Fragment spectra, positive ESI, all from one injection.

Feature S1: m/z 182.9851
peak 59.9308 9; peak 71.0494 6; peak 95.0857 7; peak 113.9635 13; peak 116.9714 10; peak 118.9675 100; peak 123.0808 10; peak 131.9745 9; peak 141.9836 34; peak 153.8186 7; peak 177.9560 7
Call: Reads as inorganic or metal-containing ion. Retention 473 s.

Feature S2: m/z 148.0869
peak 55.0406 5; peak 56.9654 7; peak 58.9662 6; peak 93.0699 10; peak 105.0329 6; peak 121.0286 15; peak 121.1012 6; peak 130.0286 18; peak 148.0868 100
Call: Best ion formula, uncertain: C8H10N3+. A better scan would help confirm this. Retention 463 s.

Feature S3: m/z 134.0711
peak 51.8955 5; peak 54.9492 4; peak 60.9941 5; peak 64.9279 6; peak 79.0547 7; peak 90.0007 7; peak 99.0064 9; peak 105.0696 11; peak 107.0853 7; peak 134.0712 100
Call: Best ion formula, uncertain: C7H8N3+. A better scan would help confirm this. Retention 454 s.

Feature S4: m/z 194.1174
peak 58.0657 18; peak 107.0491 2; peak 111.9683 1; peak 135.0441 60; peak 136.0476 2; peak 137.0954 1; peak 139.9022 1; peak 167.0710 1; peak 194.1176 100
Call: Neutral losses: C3H9N to 135.0441. Tentatively (4-carboxyphenyl)methyl-trimethylazanium, C[N+](C)(C)Cc1ccc(C(=O)O)cc1 (C11H16NO2, [M]+). Retention 463 s.
Ranked candidates for C11H16NO2 [M]+: 0.58 (4-carboxyphenyl)methyl-trimethylazanium, C[N+](C)(C)Cc1ccc(C(=O)O)cc1 | 0.06 (3-carboxyphenyl)methyl-trimethylazanium, C[N+](C)(C)Cc1cccc(C(=O)O)c1 | 0.36 something else

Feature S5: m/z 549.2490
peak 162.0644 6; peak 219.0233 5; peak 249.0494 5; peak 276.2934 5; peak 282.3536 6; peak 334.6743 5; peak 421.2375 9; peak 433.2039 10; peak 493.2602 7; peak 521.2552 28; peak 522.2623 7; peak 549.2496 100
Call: Neutral losses: CO to 521.2552. Retention 454 s.

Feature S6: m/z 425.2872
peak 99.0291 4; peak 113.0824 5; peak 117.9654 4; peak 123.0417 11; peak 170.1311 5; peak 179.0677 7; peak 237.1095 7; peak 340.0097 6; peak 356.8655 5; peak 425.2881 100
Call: Best ion formula, uncertain: C22H42NaO6+. Retention 472 s.
Ranked candidates for C22H42O6 [M+Na]+: 0.35 Span 40, CCCCCCCCCCCCCCCC(=O)OCC(O)C1OCC(O)C1O | 0.65 something else

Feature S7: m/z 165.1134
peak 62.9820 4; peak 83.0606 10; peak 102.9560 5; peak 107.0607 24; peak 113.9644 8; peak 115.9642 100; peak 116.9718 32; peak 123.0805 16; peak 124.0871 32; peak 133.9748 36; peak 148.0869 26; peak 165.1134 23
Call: Neutral losses: NH3 to 148.0869. Best ion formula, uncertain: C8H13N4+. Much of the strong signal is not assigned to this ion. Retention 474 s.

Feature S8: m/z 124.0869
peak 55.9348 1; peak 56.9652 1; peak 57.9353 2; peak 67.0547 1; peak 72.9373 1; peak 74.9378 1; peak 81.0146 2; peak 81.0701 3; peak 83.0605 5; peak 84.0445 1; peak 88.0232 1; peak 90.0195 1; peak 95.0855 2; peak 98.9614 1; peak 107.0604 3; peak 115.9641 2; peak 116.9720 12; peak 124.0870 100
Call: Neutral losses: NH3 to 107.0604. Composition C6H10N3+; not identified further. Retention 467 s.

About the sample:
Organism: Ceratotherium simum simum (southern white rhinoceros)
MS platform: Q Exactive
Study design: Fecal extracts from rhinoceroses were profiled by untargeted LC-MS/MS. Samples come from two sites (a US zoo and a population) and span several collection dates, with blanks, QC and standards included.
Sample: setting: zoo; material: feces; method: C18 reverse phase, positive ESI, Q Exactive; sex: female; health: healthy; extract: methanol-water (1:1); latitude and longitude as deposited: 32.88 N, 117.23 W
Title: SD Zoo - Rhino fecal samples 2019
MassIVE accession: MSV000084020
